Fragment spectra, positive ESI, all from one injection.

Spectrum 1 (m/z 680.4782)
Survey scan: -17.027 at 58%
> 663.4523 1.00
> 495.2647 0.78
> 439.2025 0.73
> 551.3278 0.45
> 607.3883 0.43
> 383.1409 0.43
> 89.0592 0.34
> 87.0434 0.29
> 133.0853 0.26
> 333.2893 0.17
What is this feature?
Fragments: 663.4523 C42H64O4P+, 495.2647 C30H40O4P+. Likely formula C42H63O4P ([M+NH4]+, ion C42H67NO4P+). Class: Organic phosphoric acids and derivatives. Elutes at 281 s. Energy setting: 35.
Ranked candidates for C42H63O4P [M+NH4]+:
  Tris(2,4-di-tert-butylphenyl)phosphate, CC(C)(C)c1ccc(OP(=O)(Oc2ccc(C(C)(C)C)cc2C(C)(C)C)Oc2ccc(C(C)(C)C)cc2C(C)(C)C)c(C(C)(C)C)c1: 0.30
  none of these: 0.70

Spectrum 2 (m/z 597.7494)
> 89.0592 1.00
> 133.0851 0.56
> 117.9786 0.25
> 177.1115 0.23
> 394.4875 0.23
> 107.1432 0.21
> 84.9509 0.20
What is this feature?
No confident match or formula. Elutes at 261 s. Energy setting: 35.

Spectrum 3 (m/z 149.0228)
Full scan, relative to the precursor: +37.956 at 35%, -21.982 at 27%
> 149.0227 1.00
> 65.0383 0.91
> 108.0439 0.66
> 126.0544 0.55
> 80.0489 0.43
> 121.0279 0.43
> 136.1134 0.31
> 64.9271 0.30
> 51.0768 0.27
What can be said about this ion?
Neutral losses: CO to 121.0279. Fragment formulas: 121.0279 C7H5O2+, 65.0383 C5H5+. Composition C8H5O3+; not identified further. Elutes at 272 s. Energy setting: 35.

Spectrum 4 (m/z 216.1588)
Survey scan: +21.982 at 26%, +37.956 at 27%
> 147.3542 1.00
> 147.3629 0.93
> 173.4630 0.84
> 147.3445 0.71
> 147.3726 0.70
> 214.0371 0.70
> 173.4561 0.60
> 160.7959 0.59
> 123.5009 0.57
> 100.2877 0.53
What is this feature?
Tentative composition C11H22NO3+. Much of the strong signal is not assigned to this ion. Elutes at 279 s. Energy setting: 35.

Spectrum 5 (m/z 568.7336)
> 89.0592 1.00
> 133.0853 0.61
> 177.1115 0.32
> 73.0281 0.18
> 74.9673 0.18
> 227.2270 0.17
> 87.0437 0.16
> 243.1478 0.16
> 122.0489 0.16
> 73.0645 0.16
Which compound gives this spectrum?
Unknown. The spectrum may be mixed. Elutes at 280 s. Energy setting: 35.

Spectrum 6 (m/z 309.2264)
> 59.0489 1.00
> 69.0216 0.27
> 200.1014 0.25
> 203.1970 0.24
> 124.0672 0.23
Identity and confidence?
[M+H]+ of C15H32O6; best candidate, uncertain: PPG (5), CC(O)COC(C)COC(C)COC(C)COC(C)CO. This scan alone may not settle the call. Elutes at 269 s. Energy setting: 35.
Ranked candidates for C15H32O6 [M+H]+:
  PPG (5), CC(O)COC(C)COC(C)COC(C)COC(C)CO: 0.55
  CC(O)COCC(C)OC(C)COCC(C)OC(C)CO: 0.03
  none of these: 0.42

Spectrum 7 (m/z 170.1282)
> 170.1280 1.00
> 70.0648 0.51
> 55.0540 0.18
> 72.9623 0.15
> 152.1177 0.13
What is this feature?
Peaks explained: 70.0648 C4H8N+, 55.0540 C4H7+. Likely formula C8H15N3O ([M+H]+, ion C8H16N3O+). The spectrum may be mixed. Elutes at 282 s. Energy setting: 35.
Ranked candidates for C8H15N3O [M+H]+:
  1,4,9-triazaspiro[5.5]undecan-5-one, O=C1NCCNC12CCNCC2: 0.26
  8-methyl-1,4,8-triazaspiro[4.5]decan-3-one, CN1CCC2(CC1)NCC(=O)N2: 0.05
  none of these: 0.69

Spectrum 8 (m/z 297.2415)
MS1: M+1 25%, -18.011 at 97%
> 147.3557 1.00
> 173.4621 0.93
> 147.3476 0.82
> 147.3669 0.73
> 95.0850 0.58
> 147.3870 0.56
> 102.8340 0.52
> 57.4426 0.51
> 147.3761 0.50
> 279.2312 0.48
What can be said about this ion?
Neutral losses: H2O to 279.2312. Assigned ions: 279.2312 C18H31O2+, 95.0850 C7H11+. Composition C18H33O3+; not identified further. Much of the strong signal is not assigned to this ion. Elutes at 266 s. Energy setting: 35.

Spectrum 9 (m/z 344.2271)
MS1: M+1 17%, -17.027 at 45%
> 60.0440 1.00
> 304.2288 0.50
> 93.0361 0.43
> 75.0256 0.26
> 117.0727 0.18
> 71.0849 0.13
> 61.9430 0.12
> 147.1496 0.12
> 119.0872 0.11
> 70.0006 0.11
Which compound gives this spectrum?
No annotation. Elutes at 268 s. Energy setting: 35.

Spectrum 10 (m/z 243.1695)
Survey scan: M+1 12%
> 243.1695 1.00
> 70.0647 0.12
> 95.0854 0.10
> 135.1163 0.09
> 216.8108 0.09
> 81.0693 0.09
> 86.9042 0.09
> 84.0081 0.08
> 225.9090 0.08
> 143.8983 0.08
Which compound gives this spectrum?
Fragment formulas: 135.1163 C10H15+, 95.0854 C7H11+, 70.0647 C4H8N+. Tentative composition C12H23N2O3+. Elutes at 280 s. Energy setting: 35.

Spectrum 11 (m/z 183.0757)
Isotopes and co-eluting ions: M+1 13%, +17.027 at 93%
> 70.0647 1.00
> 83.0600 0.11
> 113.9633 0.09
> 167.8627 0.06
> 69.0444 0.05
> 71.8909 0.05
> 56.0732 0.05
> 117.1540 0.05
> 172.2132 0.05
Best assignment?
Main product ions: 83.0600 C4H7N2+, 70.0647 C4H8N+. Likely formula C8H10N2O3 ([M+H]+, ion C8H11N2O3+). Elutes at 267 s. Energy setting: 35.

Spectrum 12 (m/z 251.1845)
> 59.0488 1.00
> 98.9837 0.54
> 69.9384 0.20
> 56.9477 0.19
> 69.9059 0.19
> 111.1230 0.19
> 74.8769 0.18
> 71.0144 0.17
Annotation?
Tentative composition C12H27O5+. Much of the strong signal is not assigned to this ion. The spectrum may be mixed. Elutes at 277 s. Energy setting: 35.

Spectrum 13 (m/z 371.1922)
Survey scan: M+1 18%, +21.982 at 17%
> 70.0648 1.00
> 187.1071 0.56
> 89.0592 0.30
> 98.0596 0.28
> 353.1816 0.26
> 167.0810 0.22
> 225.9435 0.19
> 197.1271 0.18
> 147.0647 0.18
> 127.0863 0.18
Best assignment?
Neutral losses: H2O to 353.1816. Elutes at 266 s. Energy setting: 35.

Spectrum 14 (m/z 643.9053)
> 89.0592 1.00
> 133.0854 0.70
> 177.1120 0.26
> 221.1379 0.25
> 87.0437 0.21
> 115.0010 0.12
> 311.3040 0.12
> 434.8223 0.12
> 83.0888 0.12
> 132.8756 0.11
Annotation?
Unassigned. The spectrum may be mixed. Elutes at 274 s. Energy setting: 35.

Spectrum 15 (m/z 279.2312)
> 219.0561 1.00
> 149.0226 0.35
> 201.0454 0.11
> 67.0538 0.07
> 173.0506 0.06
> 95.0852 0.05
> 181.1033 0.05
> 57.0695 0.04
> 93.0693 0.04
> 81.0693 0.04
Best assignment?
Tentative composition C18H31O2+. Another ion of the same compound would help confirm this. The spectrum may be mixed. Elutes at 270 s. Energy setting: 35.

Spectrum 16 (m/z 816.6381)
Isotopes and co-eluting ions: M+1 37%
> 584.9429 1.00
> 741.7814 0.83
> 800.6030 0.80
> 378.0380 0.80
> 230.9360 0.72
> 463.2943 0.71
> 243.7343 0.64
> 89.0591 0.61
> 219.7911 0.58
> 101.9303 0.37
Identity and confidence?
Tentative composition C42H90NO13+. This scan alone may not settle the call. Much of the strong signal is not assigned to this ion. Elutes at 279 s. Energy setting: 35.

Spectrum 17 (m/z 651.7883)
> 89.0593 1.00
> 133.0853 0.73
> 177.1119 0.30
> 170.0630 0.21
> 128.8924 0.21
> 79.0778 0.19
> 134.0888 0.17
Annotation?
Unassigned. Elutes at 269 s. Energy setting: 35.

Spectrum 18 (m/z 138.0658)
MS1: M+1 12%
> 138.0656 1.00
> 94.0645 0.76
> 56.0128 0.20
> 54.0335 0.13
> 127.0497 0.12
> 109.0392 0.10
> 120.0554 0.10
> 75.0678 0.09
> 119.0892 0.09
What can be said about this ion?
Neutral losses: H2O to 120.0554. Fragment formulas: 109.0392 C5H5N2O+, 56.0128 C2H2NO+, 54.0335 C3H4N+. Composition C6H8N3O+; not identified further. Elutes at 281 s. Energy setting: 35.

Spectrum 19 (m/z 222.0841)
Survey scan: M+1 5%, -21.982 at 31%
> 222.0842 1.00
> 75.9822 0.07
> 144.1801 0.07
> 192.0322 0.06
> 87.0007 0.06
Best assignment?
Composition C8H13N3NaO3+; not identified further. Another ion of the same compound would help confirm this. Elutes at 267 s. Energy setting: 35.

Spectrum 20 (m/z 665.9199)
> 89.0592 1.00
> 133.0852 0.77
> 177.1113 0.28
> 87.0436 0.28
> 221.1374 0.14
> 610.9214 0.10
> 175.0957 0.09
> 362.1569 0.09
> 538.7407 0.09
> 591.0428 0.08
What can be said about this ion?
No annotation. The spectrum may be mixed. Elutes at 274 s. Energy setting: 35.

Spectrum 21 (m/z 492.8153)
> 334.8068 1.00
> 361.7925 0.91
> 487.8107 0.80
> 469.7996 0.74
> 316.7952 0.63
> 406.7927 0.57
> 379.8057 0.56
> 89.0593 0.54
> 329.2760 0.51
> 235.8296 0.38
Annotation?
Reads as inorganic or metal-containing ion. Elutes at 265 s. Energy setting: 35.

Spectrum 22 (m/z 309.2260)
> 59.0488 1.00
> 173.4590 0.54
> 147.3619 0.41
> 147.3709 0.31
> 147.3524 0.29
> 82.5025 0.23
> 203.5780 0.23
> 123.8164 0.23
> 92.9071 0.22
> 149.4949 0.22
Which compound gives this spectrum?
Tentative composition C15H33O6+. This scan alone may not settle the call. Much of the strong signal is not assigned to this ion. Elutes at 275 s. Energy setting: 35.

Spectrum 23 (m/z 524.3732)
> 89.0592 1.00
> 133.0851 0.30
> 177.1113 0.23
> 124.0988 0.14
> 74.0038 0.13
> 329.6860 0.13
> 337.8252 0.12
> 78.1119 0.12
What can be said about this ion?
Unassigned. The spectrum may be mixed. Elutes at 282 s. Energy setting: 35.

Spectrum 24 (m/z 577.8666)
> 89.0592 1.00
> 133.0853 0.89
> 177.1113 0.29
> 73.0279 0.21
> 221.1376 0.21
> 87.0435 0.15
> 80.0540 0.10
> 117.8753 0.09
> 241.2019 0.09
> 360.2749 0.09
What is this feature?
Unknown. The spectrum may be mixed. Elutes at 276 s. Energy setting: 35.

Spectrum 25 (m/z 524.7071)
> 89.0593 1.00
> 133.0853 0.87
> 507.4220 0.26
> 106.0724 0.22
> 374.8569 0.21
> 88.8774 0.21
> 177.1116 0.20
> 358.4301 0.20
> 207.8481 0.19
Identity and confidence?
No annotation. The spectrum may be mixed. Elutes at 265 s. Energy setting: 35.

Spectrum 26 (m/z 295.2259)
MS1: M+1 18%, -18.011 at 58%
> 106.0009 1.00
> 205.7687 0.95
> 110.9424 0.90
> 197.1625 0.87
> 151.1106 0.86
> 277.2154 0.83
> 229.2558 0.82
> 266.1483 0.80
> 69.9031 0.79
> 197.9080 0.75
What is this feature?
Neutral losses: H2O to 277.2154. Peaks explained: 277.2154 C18H29O2+, 151.1106 C10H15O+. Likely formula C18H30O3 ([M+H]+, ion C18H31O3+). Much of the strong signal is not assigned to this ion. Elutes at 268 s. Energy setting: 35.

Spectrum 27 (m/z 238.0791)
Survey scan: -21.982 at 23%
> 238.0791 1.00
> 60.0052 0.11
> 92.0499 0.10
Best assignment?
Composition C8H13N3NaO4+; not identified further. Another ion of the same compound would help confirm this. Elutes at 281 s. Energy setting: 35.

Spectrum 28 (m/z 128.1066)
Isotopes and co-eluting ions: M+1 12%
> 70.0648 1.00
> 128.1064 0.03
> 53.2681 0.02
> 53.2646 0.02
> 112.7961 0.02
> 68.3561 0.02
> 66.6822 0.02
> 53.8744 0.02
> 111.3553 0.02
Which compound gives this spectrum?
Composition C7H14NO+; not identified further. This scan alone may not settle the call. Elutes at 263 s. Energy setting: 35.

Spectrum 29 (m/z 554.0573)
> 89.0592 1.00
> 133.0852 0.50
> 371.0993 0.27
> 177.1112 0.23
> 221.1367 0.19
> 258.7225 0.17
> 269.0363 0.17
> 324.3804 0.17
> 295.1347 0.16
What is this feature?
Unknown. The spectrum may be mixed. Elutes at 271 s. Energy setting: 35.

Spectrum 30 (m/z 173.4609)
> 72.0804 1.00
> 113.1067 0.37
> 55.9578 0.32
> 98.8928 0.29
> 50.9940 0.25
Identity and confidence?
No confident match or formula. The spectrum may be mixed. Elutes at 277 s. Energy setting: 35.

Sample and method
Species: Homo sapiens
MS platform: Obitrap ID-X Tribrid
Method: HILIC, positive ESI, metabolomics
Time: 872 days post-mortem
Decomposition stage: Skeletonised
Clinical group: deceased body donor
Material: tibial bone
Dataset: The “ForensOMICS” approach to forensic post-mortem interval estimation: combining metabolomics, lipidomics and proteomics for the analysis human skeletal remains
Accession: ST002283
